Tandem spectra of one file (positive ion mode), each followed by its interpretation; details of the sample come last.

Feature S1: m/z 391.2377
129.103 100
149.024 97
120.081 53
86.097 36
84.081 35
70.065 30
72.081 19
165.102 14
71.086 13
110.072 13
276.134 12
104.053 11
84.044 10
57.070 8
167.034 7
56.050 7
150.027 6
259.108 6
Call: Ion formula probably C17H35N4O4S+. This spectrum alone may not be enough to confirm it. Confidence 0.55. Retention time: 1.9 min.
Peaks: 167.034 = C8H7O4+; 165.102 = C9H13N2O+; 149.024 = C8H5O3+; 129.103 = C6H13N2O+; 120.081 = C8H10N+; 110.072 = C5H8N3+; 104.053 = C4H10NS+; 86.097 = C5H12N+; 84.081 = C5H10N+; 84.044 = C4H6NO+; 72.081 = C4H10N+; 71.086 = C5H11+; 70.065 = C4H8N+; 57.070 = C4H9+; 56.050 = C3H6N+

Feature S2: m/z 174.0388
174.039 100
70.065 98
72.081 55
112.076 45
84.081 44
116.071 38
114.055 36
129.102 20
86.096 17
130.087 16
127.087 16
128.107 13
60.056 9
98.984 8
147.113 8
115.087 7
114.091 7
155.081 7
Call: Ion formula probably C5H5N5NaO+. This ion alone may not settle the call. Much of the strong signal is not assigned to this ion. Retention time: 0.3 min.

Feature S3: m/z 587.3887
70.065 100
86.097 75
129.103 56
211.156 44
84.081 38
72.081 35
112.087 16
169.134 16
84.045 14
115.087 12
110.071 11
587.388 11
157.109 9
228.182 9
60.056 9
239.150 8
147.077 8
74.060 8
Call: Fragments with one fitting formula: 147.077 C5H11N2O3+, 129.103 C6H13N2O+, 115.087 C5H11N2O+, 110.071 C5H8N3+, 86.097 C5H12N+, 84.081 C5H10N+, 84.045 C4H6NO+, 74.060 C3H8NO+, 72.081 C4H10N+, 70.065 C4H8N+. Often a marker: 86.097 (leucine or isoleucine immonium), 84.081 (lysine or pipecolate immonium), 70.065 (proline immonium); isomers are possible. Retention time: 2.0 min.

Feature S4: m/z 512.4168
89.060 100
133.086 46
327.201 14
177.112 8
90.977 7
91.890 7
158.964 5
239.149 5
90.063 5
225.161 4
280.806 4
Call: Ion formula probably C26H58NO8+. This spectrum alone may not be enough to confirm it. Confidence 0.55. Retention time: 5.9 min.
Ranked candidates for C26H54O8 [M+NH4]+: Dodecylheptaglycol, CCCCCCCCCCCCOCCOCCOCCOCCOCCOCCOCCO 0.28; other 0.72
Peaks: 327.201 = C14H31O8+; 239.149 = C10H23O6+; 177.112 = C8H17O4+; 133.086 = C6H13O3+; 89.060 = C4H9O2+

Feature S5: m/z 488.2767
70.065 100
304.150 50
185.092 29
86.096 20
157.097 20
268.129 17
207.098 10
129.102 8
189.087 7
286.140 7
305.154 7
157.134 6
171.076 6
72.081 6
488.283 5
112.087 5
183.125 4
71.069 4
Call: Fragments with one fitting formula: 171.076 C7H11N2O3+, 129.102 C6H13N2O+, 86.096 C5H12N+, 72.081 C4H10N+, 70.065 C4H8N+. Often a marker: 86.096 (leucine or isoleucine immonium), 70.065 (proline immonium); isomers are possible. Retention time: 0.7 min.

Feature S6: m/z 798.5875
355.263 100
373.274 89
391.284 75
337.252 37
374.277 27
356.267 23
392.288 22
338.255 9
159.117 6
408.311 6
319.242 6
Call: Tentatively 7alpha-hydroxy-3-oxo-5beta-cholan-24-oate, CC(CCC(=O)O)C1CCC2C3C(O)CC4CC(=O)CCC4(C)C3CCC12C or a related isomer (C24H38O4, [2M+NH4]+). Likely class: Steroids and steroid derivatives. This ion alone may not settle the call. Confidence 0.64. Retention time: 4.6 min.
Peaks: 408.311 = C24H42NO4+; 391.284 = C24H39O4+; 373.274 = C24H37O3+; 355.263 = C24H35O2+; 337.252 = C24H33O+; 319.242 = C24H31+; 159.117 = C12H15+

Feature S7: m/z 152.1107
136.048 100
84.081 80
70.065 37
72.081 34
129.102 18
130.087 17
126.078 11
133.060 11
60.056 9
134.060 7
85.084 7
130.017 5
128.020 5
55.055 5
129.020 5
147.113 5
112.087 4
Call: No annotation. Retention time: 0.2 min.

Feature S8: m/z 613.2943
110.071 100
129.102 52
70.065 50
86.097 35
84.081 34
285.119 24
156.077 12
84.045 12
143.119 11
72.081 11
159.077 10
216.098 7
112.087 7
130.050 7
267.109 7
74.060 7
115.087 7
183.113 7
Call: Fragments with one fitting formula: 159.077 C6H11N2O3+, 143.119 C7H15N2O+, 130.050 C5H8NO3+, 129.102 C6H13N2O+, 115.087 C5H11N2O+, 110.071 C5H8N3+, 86.097 C5H12N+, 84.081 C5H10N+, 84.045 C4H6NO+, 74.060 C3H8NO+, 72.081 C4H10N+, 70.065 C4H8N+. Often a marker: 110.071 (histidine immonium), 86.097 (leucine or isoleucine immonium), 84.081 (lysine or pipecolate immonium); isomers are possible. Tentative formulas, best first: C24H45N4O14+ (score 0.13, explains 97%). Retention time: 0.5 min.

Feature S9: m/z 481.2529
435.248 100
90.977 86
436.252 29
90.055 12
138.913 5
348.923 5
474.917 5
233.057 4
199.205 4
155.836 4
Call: Mass differences fit CH2O2 to 435.248. Fragments with one fitting formula: 90.055 C3H8NO2+. Retention time: 4.6 min.

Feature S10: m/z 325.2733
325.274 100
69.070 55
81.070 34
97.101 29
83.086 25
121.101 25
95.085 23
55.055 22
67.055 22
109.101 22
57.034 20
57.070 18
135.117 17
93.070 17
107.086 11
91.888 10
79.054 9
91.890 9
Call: Ion C20H37O3+, likely [M+H-H2O]+ of C20H38O4; structure open. Likely class: Glycerolipids. Confidence 0.88. Retention time: 5.1 min.
Peaks: 325.274 = C20H37O3+ precursor; 135.117 = C10H15+; 121.101 = C9H13+; 109.101 = C8H13+; 107.086 = C8H11+; 97.101 = C7H13+; 95.085 = C7H11+; 93.070 = C7H9+; 83.086 = C6H11+; 81.070 = C6H9+; 79.054 = C6H7+; 69.070 = C5H9+; 67.055 = C5H7+; 57.070 = C4H9+; 57.034 = C3H5O+; 55.055 = C4H7+

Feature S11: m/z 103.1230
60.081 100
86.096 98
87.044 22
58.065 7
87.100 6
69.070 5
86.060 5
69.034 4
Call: [M+H]+ of C5H14N2; best candidate, uncertain: Cadaverine, NCCCCCN. Likely class: Organonitrogen compounds. Confidence 0.68. Retention time: 0.2 min.
Ranked candidates for C5H14N2 [M+H]+: Cadaverine, NCCCCCN 0.68; other 0.32
Peaks: 86.096 = C5H12N+; 60.081 = C3H10N+; 58.065 = C3H8N+

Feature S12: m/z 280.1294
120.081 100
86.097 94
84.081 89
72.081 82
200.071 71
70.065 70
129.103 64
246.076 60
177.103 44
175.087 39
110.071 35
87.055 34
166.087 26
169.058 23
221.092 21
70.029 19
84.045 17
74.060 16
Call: Tentatively asparaginyl-phenylalanine, NC(=O)CC(N)C(=O)NC(Cc1ccccc1)C(=O)O or a related isomer (C13H17N3O4, [M+H]+). Likely class: Carboxylic acids and derivatives. Confidence 0.68. Retention time: 0.9 min.
Ranked candidates for C13H17N3O4 [M+H]+: asparaginyl-phenylalanine, NC(=O)CC(N)C(=O)NC(Cc1ccccc1)C(=O)O 0.68; other 0.32
Peaks: 221.092 = C11H13N2O3+; 200.071 = C12H10NO2+; 177.103 = C10H13N2O+; 175.087 = C10H11N2O+; 166.087 = C9H12NO2+; 129.103 = C6H13N2O+; 120.081 = C8H10N+; 110.071 = C5H8N3+; 87.055 = C3H7N2O+; 86.097 = C5H12N+; 84.081 = C5H10N+; 84.045 = C4H6NO+; 74.060 = C3H8NO+; 72.081 = C4H10N+; 70.065 = C4H8N+; 70.029 = C3H4NO+

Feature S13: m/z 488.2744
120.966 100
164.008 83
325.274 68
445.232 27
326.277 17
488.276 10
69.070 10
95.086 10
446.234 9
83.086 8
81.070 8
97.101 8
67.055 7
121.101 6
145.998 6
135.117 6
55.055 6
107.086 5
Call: Ion formula C22H44NNaO7P+; adduct and structure open. Confidence 0.98. Retention time: 5.0 min.
Peaks: 488.276 = C22H44NNaO7P+ precursor; 445.232 = C20H39NaO7P+; 325.274 = C20H37O3+; 164.008 = C2H8NNaO4P+; 145.998 = C2H6NNaO3P+; 135.117 = C10H15+; 121.101 = C9H13+; 107.086 = C8H11+; 97.101 = C7H13+; 95.086 = C7H11+; 83.086 = C6H11+; 81.070 = C6H9+; 69.070 = C5H9+; 67.055 = C5H7+; 55.055 = C4H7+

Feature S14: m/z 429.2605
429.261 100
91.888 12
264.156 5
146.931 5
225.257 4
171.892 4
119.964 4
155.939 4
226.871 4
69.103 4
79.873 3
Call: Ion formula probably C24H38NaO5+. This ion alone may not settle the call. Retention time: 4.0 min.

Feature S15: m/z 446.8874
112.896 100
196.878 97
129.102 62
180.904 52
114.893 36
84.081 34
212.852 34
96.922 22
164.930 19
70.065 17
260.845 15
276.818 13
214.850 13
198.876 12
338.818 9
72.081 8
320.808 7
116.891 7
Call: Fragments with one fitting formula: 129.102 C6H13N2O+, 84.081 C5H10N+, 72.081 C4H10N+, 70.065 C4H8N+. Often a marker: 84.081 (lysine or pipecolate immonium), 70.065 (proline immonium); isomers are possible. Retention time: 0.2 min.

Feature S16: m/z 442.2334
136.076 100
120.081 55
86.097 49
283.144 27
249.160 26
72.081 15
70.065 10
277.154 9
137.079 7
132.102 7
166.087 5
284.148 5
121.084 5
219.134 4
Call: Ion C24H32N3O5+, likely [M+H]+ of C24H31N3O5; structure open. Likely class: Carboxylic acids and derivatives. Confidence 0.99. Retention time: 3.0 min.
Ranked candidates for C24H31N3O5 [M+H]+: Tyr-Leu-Phe, CC(C)CC(NC(=O)C(N)Cc1ccc(O)cc1)C(=O)NC(Cc1ccccc1)C(=O)O 0.06; Tyr-Phe-Leu, CC(C)CC(NC(=O)C(Cc1ccccc1)NC(=O)C(N)Cc1ccc(O)cc1)C(=O)O 0.05; Tyr-Phe-Ile, CCC(C)C(NC(=O)C(Cc1ccccc1)NC(=O)C(N)Cc1ccc(O)cc1)C(=O)O 0.04; other 0.85
Peaks: 283.144 = C17H19N2O2+; 277.154 = C15H21N2O3+; 249.160 = C14H21N2O2+; 219.134 = C9H19N2O4+; 166.087 = C9H12NO2+; 136.076 = C8H10NO+; 132.102 = C6H14NO2+; 120.081 = C8H10N+; 86.097 = C5H12N+; 72.081 = C4H10N+; 70.065 = C4H8N+

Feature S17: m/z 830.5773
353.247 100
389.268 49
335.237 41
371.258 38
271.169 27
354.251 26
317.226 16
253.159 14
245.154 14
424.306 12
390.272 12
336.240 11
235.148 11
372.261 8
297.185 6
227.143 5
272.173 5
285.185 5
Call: Likely 3-Dehydrocholic acid, CC(CCC(=O)O)C1CCC2C3C(O)CC4CC(=O)CCC4(C)C3CC(O)C12C or a close isomer (C24H38O5, [2M+NH4]+). Likely class: Steroids and steroid derivatives. This ion alone may not settle the call. Confidence 0.79. Retention time: 4.0 min.
Peaks: 424.306 = C24H42NO5+; 389.268 = C24H37O4+; 371.258 = C24H35O3+; 353.247 = C24H33O2+; 335.237 = C24H31O+; 317.226 = C24H29+; 297.185 = C20H25O2+; 285.185 = C19H25O2+; 271.169 = C18H23O2+; 253.159 = C18H21O+; 245.154 = C16H21O2+; 235.148 = C18H19+; 227.143 = C16H19O+

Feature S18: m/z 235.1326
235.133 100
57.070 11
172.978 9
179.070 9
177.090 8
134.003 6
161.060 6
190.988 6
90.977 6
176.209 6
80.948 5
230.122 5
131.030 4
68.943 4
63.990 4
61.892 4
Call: Ion formula probably C14H19O3+. Retention time: 4.7 min.

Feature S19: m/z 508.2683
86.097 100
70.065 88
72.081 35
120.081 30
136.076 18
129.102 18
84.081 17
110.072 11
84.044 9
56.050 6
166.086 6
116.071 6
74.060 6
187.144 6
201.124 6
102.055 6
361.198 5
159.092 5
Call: Fragments with one fitting formula: 159.092 C10H11N2+, 136.076 C8H10NO+, 129.102 C6H13N2O+, 120.081 C8H10N+, 116.071 C5H10NO2+, 102.055 C4H8NO2+, 86.097 C5H12N+, 84.081 C5H10N+, 84.044 C4H6NO+, 74.060 C3H8NO+, 72.081 C4H10N+, 70.065 C4H8N+, 56.050 C3H6N+. Often a marker: 136.076 (tyrosine immonium), 120.081 (phenylalanine immonium), 86.097 (leucine or isoleucine immonium); isomers are possible. Retention time: 2.7 min.

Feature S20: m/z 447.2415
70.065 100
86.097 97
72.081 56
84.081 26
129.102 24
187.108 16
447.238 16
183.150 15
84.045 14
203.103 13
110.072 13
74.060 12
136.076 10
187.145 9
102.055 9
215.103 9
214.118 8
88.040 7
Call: Fragments with one fitting formula: 136.076 C8H10NO+, 129.102 C6H13N2O+, 102.055 C4H8NO2+, 88.040 C3H6NO2+, 86.097 C5H12N+, 84.081 C5H10N+, 84.045 C4H6NO+, 74.060 C3H8NO+, 72.081 C4H10N+, 70.065 C4H8N+. Often a marker: 86.097 (leucine or isoleucine immonium), 84.081 (lysine or pipecolate immonium), 70.065 (proline immonium); isomers are possible. Retention time: 1.8 min.

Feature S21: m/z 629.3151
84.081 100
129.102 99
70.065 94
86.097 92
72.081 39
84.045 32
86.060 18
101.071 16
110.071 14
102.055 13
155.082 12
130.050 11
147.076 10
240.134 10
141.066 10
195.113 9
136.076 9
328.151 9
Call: Ion C27H45N6O11+, likely [M+H]+ of C27H44N6O11; structure open. This scan alone may not settle the call. Confidence 0.86. Retention time: 2.0 min.
Peaks: 328.151 = C14H22N3O6+; 240.134 = C11H18N3O3+; 195.113 = C10H15N2O2+; 155.082 = C7H11N2O2+; 147.076 = C5H11N2O3+; 141.066 = C6H9N2O2+; 136.076 = C8H10NO+; 130.050 = C5H8NO3+; 129.102 = C6H13N2O+; 110.071 = C5H8N3+; 102.055 = C4H8NO2+; 101.071 = C4H9N2O+; 86.097 = C5H12N+; 86.060 = C4H8NO+; 84.081 = C5H10N+; 84.045 = C4H6NO+; 72.081 = C4H10N+; 70.065 = C4H8N+

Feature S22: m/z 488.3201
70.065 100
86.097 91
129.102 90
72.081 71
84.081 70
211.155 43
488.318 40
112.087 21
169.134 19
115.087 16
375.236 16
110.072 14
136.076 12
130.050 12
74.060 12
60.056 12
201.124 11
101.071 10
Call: Ion C21H42N7O6+, likely [M+H]+ of C21H41N7O6; structure open. Confidence 0.72. Retention time: 1.8 min.
Peaks: 488.318 = C21H42N7O6+ precursor; 375.236 = C15H31N6O5+; 211.155 = C10H19N4O+; 201.124 = C9H17N2O3+; 169.134 = C9H17N2O+; 136.076 = C8H10NO+; 130.050 = C5H8NO3+; 129.102 = C6H13N2O+; 115.087 = C5H11N2O+; 112.087 = C5H10N3+; 110.072 = C5H8N3+; 101.071 = C4H9N2O+; 86.097 = C5H12N+; 84.081 = C5H10N+; 74.060 = C3H8NO+; 72.081 = C4H10N+; 70.065 = C4H8N+

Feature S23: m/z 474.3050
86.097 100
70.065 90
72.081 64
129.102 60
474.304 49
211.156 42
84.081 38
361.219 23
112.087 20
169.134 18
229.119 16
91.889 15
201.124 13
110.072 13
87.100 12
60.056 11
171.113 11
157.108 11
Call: Ion formula probably C20H40N7O6+. Confidence 0.51. Retention time: 1.8 min.
Peaks: 474.304 = C20H40N7O6+ precursor; 361.219 = C14H29N6O5+; 229.119 = C10H17N2O4+; 211.156 = C10H19N4O+; 201.124 = C9H17N2O3+; 171.113 = C8H15N2O2+; 169.134 = C9H17N2O+; 157.108 = C6H13N4O+; 129.102 = C6H13N2O+; 112.087 = C5H10N3+; 110.072 = C5H8N3+; 86.097 = C5H12N+; 84.081 = C5H10N+; 72.081 = C4H10N+; 70.065 = C4H8N+

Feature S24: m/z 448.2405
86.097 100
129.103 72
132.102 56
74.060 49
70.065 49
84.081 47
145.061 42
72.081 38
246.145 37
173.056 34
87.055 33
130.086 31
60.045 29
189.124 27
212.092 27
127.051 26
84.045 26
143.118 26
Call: Fragments with one fitting formula: 173.056 C6H9N2O4+, 145.061 C5H9N2O3+, 143.118 C7H15N2O+, 132.102 C6H14NO2+, 130.086 C6H12NO2+, 129.103 C6H13N2O+, 87.055 C3H7N2O+, 86.097 C5H12N+, 84.081 C5H10N+, 84.045 C4H6NO+, 74.060 C3H8NO+, 72.081 C4H10N+, 70.065 C4H8N+, 60.045 C2H6NO+. Often a marker: 86.097 (leucine or isoleucine immonium), 84.081 (lysine or pipecolate immonium), 84.045 (glutamate or glutamine fragment); isomers are possible. Tentative formulas, best first: C18H34N5O8+ (score 0.17, explains 100%). Retention time: 1.0 min.

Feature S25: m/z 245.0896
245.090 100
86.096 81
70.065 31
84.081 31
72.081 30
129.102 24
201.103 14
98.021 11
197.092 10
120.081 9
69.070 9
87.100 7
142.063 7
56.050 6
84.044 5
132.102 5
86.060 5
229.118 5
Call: Ion C11H14N2NaO3+, likely [M+Na]+ of C11H14N2O3; structure open. This scan alone may not settle the call. Confidence 0.92. Retention time: 0.9 min.
Peaks: 245.090 = C11H14N2NaO3+ precursor; 197.092 = C9H13N2O3+; 142.063 = C8H9NNa+; 120.081 = C8H10N+; 98.021 = C2H5NNaO2+; 86.096 = C5H12N+; 86.060 = C4H8NO+; 84.081 = C5H10N+; 84.044 = C4H6NO+; 72.081 = C4H10N+; 70.065 = C4H8N+; 69.070 = C5H9+; 56.050 = C3H6N+

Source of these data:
Source: Escherichia coli
Instrument: Q Exactive
Preparation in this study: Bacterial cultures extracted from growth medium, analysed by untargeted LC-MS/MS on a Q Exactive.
Material: bacterial culture
Time: 72 h
Strain: G000008865 | Escherichia coli Nissle 1917
Treatment: bile acids added
Dataset: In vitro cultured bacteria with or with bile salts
Tags: Bile acids, Mono-culture
